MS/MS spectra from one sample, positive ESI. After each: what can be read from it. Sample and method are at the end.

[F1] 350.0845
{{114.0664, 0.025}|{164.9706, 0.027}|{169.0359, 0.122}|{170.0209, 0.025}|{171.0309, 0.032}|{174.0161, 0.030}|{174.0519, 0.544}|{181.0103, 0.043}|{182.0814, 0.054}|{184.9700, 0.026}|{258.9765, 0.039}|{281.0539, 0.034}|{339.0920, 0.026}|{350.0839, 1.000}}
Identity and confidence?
Tentatively Acetaminophen glucuronide, CC(=O)Nc1ccc(OC2OC(C(=O)O)C(O)C(O)C2O)cc1 or a related isomer (C14H17NO8, [M+Na]+). Class: Organooxygen compounds. RT 0.3 min.
Assigned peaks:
  169.0359 = C7H7NO4+•
  170.0209 = C8H5NNaO2+
  174.0161 = C7H5NNaO3+
  174.0519 = C8H9NNaO2+
  181.0103 = C6H6NaO5+
  182.0814 = C9H12NO3+
  350.0839 = precursor
Structure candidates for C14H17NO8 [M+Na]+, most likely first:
  Acetaminophen glucuronide, CC(=O)Nc1ccc(OC2OC(C(=O)O)C(O)C(O)C2O)cc1 (0.56)
  not listed (0.44)

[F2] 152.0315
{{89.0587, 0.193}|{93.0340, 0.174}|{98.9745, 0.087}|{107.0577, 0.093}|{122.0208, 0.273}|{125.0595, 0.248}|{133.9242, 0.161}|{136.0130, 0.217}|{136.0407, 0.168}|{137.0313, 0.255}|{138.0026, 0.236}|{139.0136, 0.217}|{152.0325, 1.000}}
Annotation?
Ion formula probably C5H7NNaO3+. Another ion of the same compound would help confirm this. RT 0.5 min.

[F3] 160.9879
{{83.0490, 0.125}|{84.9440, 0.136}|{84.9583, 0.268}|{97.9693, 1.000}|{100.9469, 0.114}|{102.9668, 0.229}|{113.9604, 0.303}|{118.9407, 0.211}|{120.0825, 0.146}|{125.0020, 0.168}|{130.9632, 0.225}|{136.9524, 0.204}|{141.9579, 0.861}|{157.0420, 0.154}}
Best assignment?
Likely inorganic or metal-containing ion. RT 0.9 min.

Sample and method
Sample origin: Homo sapiens
Acquired on: maXis 4G
Preparation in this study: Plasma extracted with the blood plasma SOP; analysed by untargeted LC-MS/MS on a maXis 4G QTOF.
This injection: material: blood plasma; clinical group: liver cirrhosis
Study: Nobel twin study blood plasma
Keywords: blood, serum, twins, NAFLD, Cirrhosis
